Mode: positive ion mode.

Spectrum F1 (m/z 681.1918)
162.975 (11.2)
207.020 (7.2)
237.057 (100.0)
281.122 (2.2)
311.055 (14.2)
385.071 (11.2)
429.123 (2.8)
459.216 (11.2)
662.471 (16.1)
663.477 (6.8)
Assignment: Tentative formulas, best first: C33H33N2O14+ 0.28. Retention 2851 s.

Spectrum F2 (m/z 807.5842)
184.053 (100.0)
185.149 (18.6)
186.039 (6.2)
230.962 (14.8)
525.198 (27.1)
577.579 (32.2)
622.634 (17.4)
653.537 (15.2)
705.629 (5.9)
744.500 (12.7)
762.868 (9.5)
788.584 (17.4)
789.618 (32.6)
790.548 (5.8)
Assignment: Tentative composition C42H84N2O10P+. A better scan would help confirm this. Retention 2863 s.

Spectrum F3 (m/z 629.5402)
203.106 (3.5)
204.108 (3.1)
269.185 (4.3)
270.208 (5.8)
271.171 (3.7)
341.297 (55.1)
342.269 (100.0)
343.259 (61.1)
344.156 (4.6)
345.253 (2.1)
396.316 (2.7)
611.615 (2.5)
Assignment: Tentative composition C41H71O4+. The selected precursor is its M+2 isotope peak. Retention 2869 s.

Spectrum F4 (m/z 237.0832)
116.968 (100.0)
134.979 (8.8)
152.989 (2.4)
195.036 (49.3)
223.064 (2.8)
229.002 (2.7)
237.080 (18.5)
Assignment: Reads as calcium adduct ion (CaC8H21O3S+). (p = 0.93). Retention 2876 s.

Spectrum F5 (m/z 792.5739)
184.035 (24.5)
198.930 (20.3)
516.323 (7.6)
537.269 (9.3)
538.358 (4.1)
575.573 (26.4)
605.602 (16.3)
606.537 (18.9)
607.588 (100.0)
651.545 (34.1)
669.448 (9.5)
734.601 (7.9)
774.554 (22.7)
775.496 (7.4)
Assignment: Tentative composition C42H83NO10P+. (p = 0.66). Retention 2880 s.
Assigned peaks: m/z 651.545 C39H73NO6+•

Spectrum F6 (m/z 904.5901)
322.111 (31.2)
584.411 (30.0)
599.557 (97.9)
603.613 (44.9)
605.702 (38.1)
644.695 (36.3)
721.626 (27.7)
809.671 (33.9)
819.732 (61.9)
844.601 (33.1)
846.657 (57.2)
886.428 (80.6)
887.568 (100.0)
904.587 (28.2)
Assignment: Tentative composition C47H87NO13P+. A better scan would help confirm this. Retention 2884 s.

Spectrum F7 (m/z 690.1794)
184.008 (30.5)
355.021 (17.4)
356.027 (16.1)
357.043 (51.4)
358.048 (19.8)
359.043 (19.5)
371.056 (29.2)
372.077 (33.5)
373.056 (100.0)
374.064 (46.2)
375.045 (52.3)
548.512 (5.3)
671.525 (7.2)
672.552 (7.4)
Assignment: Tentative formulas, best first: C28H37NO17P+ 0.10. Retention 2895 s.

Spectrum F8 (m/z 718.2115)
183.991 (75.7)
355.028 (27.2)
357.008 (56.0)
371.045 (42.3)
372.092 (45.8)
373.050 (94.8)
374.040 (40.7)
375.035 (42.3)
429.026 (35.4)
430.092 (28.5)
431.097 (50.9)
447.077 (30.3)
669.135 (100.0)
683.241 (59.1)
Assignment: Tentative formulas, best first: C29H40N3O16S+ 0.10. Retention 2898 s.

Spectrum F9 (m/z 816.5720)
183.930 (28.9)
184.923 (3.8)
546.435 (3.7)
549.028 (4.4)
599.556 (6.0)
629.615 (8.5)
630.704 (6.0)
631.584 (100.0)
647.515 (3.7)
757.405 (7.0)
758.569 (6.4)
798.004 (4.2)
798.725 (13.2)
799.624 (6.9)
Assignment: A weak lead: PS 38:2, C44H82NO10P, [M+H]+. A better scan would help confirm this. (p = 0.56). Retention 2904 s.
Assigned peaks: m/z 758.569 C42H81NO8P+

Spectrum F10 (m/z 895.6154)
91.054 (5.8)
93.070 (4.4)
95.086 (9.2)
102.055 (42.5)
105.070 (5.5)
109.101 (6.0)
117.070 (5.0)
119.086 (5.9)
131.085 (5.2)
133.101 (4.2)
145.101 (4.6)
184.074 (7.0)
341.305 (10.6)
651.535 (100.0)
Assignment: A weak lead: PS 43:6, C49H84NO10P, [M+NH4]+. (p = 0.66). Retention 2908 s.
Assigned peaks: m/z 341.305 C21H41O3+; m/z 184.074 C5H15NO4P+; m/z 145.101 C11H13+; m/z 133.101 C10H13+; m/z 131.085 C10H11+; m/z 119.086 C9H11+; m/z 117.070 C9H9+; m/z 109.101 C8H13+; m/z 105.070 C8H9+; m/z 102.055 C4H8NO2+; m/z 95.086 C7H11+; m/z 93.070 C7H9+; m/z 91.054 C7H7+

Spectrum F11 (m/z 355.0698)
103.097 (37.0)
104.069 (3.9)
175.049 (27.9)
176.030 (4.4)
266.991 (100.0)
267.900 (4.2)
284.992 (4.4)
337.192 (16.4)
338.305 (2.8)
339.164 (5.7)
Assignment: Reads as siloxane background ion. A better scan would help confirm this. (p = 0.93). Retention 2912 s.

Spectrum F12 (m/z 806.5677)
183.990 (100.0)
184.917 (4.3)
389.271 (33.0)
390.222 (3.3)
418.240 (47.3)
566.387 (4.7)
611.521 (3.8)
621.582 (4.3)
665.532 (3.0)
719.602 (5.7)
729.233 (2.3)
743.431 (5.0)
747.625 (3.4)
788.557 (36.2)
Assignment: Tentative composition C46H81NO8P+. This ion alone may not settle the call. Retention 2917 s.

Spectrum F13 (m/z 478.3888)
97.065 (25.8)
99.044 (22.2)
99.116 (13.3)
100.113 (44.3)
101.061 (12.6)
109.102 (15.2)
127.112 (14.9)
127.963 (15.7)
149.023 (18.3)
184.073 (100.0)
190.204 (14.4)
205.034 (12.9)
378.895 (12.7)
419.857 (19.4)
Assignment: By mass alone: 127.112 C8H15O+, 109.102 C8H13+, 100.113 C6H14N+, 99.116 C7H15+, 99.044 C5H7O2+, 97.065 C6H9O+. Retention 2920 s.

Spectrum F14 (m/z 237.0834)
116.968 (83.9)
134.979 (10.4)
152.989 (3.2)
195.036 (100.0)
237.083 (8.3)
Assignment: Reads as calcium adduct ion (CaC8H21O3S+). (p = 0.93). Retention 2938 s.

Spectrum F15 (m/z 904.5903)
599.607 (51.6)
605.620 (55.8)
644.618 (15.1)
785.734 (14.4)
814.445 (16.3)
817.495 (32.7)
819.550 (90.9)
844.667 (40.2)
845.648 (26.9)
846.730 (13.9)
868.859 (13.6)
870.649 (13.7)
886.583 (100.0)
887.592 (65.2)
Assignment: Tentative composition C47H87NO13P+. Retention 2947 s.

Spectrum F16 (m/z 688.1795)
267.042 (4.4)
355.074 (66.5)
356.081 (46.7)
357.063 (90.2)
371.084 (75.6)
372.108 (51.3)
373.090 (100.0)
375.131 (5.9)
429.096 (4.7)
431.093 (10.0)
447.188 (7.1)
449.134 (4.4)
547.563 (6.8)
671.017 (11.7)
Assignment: Reads as siloxane background ion. A better scan would help confirm this. (p = 0.93). Retention 2951 s.

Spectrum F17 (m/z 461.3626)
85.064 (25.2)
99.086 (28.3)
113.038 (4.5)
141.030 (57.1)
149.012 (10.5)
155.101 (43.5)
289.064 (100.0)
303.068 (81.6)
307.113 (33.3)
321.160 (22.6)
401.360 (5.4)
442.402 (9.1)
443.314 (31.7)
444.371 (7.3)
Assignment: Composition C29H49O4+; not identified further. A better scan would help confirm this. Some main peaks are unassigned, so the spectrum may be mixed. Retention 2983 s.

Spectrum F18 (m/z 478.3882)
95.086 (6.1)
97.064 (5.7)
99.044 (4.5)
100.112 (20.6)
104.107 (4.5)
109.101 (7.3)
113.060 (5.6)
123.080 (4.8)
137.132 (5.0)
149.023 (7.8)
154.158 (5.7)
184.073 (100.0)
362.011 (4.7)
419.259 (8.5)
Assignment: By mass alone: 113.060 C6H9O2+, 109.101 C8H13+, 100.112 C6H14N+, 95.086 C7H11+. Retention 2988 s.

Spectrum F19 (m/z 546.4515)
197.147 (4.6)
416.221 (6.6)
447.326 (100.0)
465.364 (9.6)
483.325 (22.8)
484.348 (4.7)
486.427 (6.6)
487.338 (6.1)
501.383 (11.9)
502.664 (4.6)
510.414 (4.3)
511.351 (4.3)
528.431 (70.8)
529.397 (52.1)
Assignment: Tentative composition C34H60NO4+. A better scan would help confirm this. Some main peaks are unassigned, so the spectrum may be mixed. Retention 2998 s.

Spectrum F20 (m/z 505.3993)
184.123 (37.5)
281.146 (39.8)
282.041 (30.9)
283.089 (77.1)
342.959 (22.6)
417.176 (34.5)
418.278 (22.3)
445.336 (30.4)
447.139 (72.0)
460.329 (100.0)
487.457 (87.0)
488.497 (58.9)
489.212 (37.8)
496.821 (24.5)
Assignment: Tentative composition C30H53N2O4+. A better scan would help confirm this. Some main peaks are unassigned, so the spectrum may be mixed. Retention 3002 s.

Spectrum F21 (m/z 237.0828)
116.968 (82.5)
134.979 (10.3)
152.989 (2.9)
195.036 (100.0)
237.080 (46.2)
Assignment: Reads as calcium adduct ion (CaC8H21O3S+). (p = 0.93). Retention 3002 s.

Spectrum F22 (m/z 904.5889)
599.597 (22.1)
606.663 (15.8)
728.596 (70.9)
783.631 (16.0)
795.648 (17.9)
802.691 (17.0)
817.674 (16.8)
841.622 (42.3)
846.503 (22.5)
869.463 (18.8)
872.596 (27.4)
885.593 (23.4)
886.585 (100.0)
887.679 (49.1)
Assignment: Tentative composition C47H87NO13P+. Retention 3011 s.

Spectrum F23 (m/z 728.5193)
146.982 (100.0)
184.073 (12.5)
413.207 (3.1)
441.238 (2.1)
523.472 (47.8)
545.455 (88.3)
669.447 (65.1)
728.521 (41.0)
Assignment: C38H76NNaO8P+; most likely C38H76NO8P as [M+Na]+. No structure assigned. Likely class: Glycerophospholipids. (p = 0.90). Retention 3015 s.
Assigned peaks: m/z 728.521 C38H76NNaO8P+ precursor; m/z 669.447 C35H67NaO8P+; m/z 523.472 C33H63O4+; m/z 146.982 C2H5NaO4P+

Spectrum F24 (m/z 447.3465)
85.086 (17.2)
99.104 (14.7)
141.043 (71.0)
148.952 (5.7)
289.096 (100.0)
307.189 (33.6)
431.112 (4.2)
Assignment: Tentative composition C28H47O4+. A better scan would help confirm this. Some main peaks are unassigned, so the spectrum may be mixed. Retention 3023 s.

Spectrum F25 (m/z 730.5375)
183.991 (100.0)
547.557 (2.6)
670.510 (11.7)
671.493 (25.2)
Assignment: Tentative composition C40H77NO8P+. A better scan would help confirm this. (p = 0.70). Retention 3023 s.
Assigned peaks: m/z 183.991 C7H5O4P+•

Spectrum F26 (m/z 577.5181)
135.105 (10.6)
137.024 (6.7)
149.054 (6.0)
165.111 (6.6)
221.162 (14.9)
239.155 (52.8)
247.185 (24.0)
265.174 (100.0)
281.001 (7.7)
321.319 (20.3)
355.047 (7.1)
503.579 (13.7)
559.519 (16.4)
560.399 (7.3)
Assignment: Composition C37H69O4+; not identified further. A better scan would help confirm this. Retention 3031 s.

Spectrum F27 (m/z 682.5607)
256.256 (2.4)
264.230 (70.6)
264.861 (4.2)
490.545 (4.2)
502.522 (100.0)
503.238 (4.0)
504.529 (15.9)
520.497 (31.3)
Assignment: Composition C40H76NO7+; not identified further. A better scan would help confirm this. Retention 3044 s.

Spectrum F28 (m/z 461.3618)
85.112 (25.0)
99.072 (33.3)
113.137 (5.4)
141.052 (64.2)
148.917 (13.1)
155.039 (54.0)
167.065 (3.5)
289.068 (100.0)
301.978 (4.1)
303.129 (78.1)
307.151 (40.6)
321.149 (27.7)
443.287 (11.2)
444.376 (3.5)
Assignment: Tentative composition C29H49O4+. A better scan would help confirm this. Some main peaks are unassigned, so the spectrum may be mixed. Retention 3064 s.

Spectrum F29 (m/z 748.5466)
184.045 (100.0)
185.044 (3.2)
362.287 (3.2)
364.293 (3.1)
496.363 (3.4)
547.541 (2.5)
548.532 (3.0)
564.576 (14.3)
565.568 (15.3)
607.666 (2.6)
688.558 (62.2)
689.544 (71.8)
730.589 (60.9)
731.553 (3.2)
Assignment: Tentative composition C40H79NO9P+. A better scan would help confirm this. Retention 3066 s.

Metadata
Sample origin: Mus musculus
Acquired on: LTQ Orbitrap Velos Pro
Study design: Lipidomics of mouse lung after infection with wild-type or mutant H7N9 influenza virus, compared with mock inoculation. Lungs were collected at 1, 2, 4 and 7 days after infection with about 5 biological replicates per group.
Material: lung
Time: 4 days
Method: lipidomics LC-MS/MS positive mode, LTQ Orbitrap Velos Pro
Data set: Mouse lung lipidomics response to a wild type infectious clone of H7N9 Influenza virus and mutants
Keywords: omics, lipidomics, H7N9
